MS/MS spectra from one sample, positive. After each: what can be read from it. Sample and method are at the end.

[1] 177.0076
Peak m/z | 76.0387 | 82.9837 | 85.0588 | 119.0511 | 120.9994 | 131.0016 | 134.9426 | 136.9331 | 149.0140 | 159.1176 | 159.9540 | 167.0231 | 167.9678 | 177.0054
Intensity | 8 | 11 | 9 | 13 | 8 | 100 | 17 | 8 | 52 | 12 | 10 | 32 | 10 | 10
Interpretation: Neutral losses: CO to 149.0140. Observed at 3.9 min.

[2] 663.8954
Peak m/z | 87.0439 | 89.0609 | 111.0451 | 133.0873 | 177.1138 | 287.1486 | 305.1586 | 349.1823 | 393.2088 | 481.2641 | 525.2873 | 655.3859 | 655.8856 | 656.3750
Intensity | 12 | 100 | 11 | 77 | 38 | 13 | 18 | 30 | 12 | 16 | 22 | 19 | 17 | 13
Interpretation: No confident match or formula. Observed at 5.1 min.

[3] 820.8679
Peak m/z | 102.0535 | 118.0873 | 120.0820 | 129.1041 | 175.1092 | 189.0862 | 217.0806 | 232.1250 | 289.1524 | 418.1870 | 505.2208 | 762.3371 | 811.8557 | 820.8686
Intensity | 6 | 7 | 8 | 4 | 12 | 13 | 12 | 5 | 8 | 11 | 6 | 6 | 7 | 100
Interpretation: Unknown. Observed at 4.1 min.

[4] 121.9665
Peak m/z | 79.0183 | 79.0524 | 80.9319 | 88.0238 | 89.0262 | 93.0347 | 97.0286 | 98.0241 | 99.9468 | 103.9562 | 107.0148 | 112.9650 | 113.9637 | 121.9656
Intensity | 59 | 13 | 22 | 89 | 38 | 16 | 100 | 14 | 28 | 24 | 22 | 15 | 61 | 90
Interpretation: Likely inorganic or metal-containing ion. This scan alone may not settle the call. Observed at 5.0 min.

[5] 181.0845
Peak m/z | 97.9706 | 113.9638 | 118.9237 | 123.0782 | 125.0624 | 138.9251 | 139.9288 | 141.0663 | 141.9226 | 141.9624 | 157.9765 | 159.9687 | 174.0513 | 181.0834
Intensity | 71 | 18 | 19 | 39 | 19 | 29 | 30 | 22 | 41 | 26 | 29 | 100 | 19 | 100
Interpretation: No confident match or formula. Observed at 6.7 min.

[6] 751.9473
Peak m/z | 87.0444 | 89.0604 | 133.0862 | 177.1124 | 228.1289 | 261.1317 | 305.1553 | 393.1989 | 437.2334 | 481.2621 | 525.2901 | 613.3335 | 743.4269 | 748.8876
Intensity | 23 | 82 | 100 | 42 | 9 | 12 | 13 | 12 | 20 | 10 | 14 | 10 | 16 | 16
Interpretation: Unassigned. Observed at 5.3 min.

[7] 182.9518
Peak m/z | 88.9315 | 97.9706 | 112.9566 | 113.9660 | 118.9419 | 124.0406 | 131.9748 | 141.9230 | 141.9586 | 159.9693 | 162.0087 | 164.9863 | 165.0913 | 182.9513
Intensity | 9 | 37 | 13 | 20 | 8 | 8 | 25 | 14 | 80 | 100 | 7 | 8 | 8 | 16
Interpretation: Likely inorganic or metal-containing ion. Observed at 4.0 min.

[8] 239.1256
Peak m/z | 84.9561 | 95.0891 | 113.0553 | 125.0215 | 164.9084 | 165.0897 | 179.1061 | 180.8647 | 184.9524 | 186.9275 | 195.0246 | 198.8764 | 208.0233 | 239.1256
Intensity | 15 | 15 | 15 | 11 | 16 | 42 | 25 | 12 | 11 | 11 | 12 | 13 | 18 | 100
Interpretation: Tentative composition C11H20NaO4+. Observed at 4.7 min.

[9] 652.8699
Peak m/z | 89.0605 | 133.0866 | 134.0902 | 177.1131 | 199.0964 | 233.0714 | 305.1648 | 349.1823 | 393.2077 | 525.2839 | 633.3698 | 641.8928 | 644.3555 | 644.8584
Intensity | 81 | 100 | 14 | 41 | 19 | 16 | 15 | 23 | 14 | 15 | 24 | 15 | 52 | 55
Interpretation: Unknown. Observed at 5.0 min.

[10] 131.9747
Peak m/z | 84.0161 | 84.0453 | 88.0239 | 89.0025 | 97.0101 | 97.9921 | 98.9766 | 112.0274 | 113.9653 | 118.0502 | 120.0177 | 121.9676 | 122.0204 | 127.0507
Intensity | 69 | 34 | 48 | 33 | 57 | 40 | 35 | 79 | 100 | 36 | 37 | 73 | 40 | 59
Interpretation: Neutral losses: H2O to 113.9653. Observed at 4.0 min.

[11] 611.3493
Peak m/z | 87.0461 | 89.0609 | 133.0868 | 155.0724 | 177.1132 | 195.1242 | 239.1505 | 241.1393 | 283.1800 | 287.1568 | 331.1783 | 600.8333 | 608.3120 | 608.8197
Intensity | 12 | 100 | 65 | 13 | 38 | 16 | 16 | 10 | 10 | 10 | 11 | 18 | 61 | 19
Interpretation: Not annotated. Observed at 5.0 min.

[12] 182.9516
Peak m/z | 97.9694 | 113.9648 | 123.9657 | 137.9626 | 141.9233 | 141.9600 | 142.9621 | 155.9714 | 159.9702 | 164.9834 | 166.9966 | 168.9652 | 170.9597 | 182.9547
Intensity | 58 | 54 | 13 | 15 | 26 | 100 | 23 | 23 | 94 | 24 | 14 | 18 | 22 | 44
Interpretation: Likely inorganic or metal-containing ion. Observed at 6.6 min.

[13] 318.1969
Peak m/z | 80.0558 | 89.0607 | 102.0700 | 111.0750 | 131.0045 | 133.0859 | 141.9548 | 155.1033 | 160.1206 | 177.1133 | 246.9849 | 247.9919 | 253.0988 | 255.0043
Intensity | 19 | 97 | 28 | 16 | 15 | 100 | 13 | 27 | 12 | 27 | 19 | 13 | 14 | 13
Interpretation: Unknown. Observed at 4.5 min.

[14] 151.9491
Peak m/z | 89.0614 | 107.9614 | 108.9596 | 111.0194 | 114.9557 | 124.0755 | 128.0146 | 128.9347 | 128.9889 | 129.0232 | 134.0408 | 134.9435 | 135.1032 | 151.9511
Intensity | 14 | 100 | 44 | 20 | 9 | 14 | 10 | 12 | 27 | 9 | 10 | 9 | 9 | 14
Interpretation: Unknown. Observed at 6.5 min.

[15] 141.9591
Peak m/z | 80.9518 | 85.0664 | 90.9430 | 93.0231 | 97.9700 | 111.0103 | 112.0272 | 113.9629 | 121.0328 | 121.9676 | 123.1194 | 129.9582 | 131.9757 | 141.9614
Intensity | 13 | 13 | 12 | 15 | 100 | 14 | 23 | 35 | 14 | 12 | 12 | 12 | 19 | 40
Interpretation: Tentative composition C4NO3S+. This ion alone may not settle the call. Observed at 4.7 min.

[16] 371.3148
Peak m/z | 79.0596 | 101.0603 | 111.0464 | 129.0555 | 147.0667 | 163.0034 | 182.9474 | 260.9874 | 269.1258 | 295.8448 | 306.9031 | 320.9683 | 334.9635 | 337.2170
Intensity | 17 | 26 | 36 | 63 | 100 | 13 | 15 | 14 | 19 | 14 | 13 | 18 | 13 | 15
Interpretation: Ion formula C22H43O4+; adduct and structure open. Some main peaks are unassigned, so the spectrum may be mixed. Observed at 6.8 min.

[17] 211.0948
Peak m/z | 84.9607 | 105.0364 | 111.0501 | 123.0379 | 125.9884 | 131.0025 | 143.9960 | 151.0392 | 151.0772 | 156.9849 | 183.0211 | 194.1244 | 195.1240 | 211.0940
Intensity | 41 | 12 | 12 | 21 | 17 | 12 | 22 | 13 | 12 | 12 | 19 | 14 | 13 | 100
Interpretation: Unassigned. Observed at 3.8 min.

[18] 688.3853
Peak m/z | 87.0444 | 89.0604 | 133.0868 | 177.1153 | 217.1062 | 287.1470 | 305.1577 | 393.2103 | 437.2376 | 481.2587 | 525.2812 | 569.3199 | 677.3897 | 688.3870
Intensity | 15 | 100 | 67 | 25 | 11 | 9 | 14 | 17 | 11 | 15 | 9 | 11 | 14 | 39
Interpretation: Not annotated. Observed at 5.1 min.

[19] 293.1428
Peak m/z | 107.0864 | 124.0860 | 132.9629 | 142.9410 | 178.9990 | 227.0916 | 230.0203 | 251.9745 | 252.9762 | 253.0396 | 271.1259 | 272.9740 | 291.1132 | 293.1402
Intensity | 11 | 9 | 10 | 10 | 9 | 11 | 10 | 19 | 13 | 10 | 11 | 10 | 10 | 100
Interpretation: Unassigned. Observed at 4.3 min.

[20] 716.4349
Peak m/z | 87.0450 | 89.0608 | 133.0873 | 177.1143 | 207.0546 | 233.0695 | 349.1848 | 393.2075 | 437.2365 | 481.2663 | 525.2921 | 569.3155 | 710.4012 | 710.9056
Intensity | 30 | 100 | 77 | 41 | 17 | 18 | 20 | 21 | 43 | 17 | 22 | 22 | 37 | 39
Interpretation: Unassigned. Observed at 5.2 min.

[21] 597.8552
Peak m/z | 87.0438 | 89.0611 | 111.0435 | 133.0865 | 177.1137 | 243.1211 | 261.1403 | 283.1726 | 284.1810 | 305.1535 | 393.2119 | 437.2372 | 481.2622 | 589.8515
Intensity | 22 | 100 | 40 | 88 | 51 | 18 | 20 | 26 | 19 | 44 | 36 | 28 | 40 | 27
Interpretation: Unknown. Observed at 5.0 min.

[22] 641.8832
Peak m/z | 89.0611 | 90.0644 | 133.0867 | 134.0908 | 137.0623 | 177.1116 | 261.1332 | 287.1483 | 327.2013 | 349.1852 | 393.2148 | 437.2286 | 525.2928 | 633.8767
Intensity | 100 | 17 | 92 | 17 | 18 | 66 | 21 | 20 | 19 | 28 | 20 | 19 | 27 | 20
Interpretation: Unknown. Observed at 5.1 min.

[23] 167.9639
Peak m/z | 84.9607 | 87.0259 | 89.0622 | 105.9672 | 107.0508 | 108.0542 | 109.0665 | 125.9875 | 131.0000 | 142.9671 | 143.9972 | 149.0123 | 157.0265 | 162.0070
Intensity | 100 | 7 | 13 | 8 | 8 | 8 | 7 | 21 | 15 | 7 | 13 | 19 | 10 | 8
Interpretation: Probably not a sample metabolite as such: calcium adduct ion, CaC4H3N3Cl+. Observed at 6.3 min.

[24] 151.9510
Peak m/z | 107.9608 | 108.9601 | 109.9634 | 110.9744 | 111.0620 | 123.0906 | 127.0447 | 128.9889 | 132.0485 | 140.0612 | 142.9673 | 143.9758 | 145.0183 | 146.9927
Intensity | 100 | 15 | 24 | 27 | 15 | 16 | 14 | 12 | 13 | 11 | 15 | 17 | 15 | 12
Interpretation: Neutral losses: CO2 to 107.9608. Observed at 5.8 min.

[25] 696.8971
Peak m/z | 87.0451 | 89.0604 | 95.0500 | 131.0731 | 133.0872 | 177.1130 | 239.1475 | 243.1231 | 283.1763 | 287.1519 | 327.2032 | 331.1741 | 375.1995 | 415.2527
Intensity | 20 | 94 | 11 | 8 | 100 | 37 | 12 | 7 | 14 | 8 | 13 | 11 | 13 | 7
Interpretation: No confident match or formula. Observed at 5.2 min.

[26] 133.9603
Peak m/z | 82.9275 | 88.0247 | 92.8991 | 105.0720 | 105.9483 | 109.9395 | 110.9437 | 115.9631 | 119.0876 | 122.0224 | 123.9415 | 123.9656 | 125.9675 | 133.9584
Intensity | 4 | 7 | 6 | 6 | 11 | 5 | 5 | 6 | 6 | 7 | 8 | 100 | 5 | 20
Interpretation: Likely inorganic or metal-containing ion. Observed at 6.4 min.

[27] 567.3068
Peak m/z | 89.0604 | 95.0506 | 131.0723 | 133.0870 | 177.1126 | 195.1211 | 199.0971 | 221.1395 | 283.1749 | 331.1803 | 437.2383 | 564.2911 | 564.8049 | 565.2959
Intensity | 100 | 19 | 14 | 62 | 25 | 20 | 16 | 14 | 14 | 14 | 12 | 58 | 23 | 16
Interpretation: No confident match or formula. Observed at 4.9 min.

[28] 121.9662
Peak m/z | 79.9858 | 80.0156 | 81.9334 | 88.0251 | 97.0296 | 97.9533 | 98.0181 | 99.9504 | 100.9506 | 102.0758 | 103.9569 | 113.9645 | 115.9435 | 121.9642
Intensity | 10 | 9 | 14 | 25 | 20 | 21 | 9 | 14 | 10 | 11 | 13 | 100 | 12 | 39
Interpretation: Likely inorganic or metal-containing ion. Observed at 4.0 min.

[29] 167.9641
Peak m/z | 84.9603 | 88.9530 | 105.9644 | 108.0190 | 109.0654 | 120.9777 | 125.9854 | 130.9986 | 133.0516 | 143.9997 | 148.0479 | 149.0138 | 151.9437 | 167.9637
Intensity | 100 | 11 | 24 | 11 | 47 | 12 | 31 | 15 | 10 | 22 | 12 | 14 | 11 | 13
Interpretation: Likely inorganic or metal-containing ion. This scan alone may not settle the call. Observed at 4.0 min.

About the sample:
Sample origin: Mus musculus
Mass spectrometer: maXis 4G
Study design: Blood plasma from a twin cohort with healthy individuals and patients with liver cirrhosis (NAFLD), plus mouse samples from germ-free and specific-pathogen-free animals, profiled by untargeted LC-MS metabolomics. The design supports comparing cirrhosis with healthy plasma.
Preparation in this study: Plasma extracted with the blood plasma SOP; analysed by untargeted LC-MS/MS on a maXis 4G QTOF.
Group: germ-free mouse
Study: Nobel twin study blood plasma
Keywords: blood, serum, twins, NAFLD, Cirrhosis
MassIVE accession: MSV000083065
